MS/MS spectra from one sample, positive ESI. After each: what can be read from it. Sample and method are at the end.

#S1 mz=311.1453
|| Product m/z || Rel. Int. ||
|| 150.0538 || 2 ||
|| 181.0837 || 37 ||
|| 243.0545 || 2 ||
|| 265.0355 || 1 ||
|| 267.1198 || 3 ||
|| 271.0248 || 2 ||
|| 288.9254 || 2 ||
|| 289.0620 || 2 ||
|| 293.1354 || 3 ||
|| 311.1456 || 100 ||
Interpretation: Best ion formula, uncertain: C14H24NaO6+. This scan alone may not settle the call. Confidence 0.71. Elutes at 69 s.
Peaks: m/z 181.0837 C8H14NaO3+ | m/z 267.1198 C12H20NaO5+ (loss of C2H4O) | m/z 293.1354 C14H22NaO5+ (loss of H2O) | m/z 311.1456 C14H24NaO6+ (precursor)

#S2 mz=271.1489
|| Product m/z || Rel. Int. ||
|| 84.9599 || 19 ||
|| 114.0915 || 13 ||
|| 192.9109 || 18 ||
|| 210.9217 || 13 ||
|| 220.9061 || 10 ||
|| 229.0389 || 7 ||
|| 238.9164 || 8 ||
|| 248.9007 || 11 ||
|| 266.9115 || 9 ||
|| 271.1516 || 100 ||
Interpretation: By mass alone: 114.0915 C6H12NO+. Elutes at 69 s.

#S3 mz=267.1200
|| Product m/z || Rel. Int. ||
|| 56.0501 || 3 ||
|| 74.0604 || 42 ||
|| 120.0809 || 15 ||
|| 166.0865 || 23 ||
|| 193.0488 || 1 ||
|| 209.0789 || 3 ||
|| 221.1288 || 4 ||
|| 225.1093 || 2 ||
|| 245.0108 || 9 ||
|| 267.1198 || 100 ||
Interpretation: By mass alone: 120.0809 C8H10N+, 74.0604 C3H8NO+, 56.0501 C3H6N+. Elutes at 70 s.

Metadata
Organism or sample type: Homo sapiens
MS platform: Q Exactive
Clinical group: healthy
Extract: ethanol-water (9:1)
Method: C18 positive ESI, Q Exactive
Material: oral cavity
Study: Amerindians UrbanizationGradient
Accession: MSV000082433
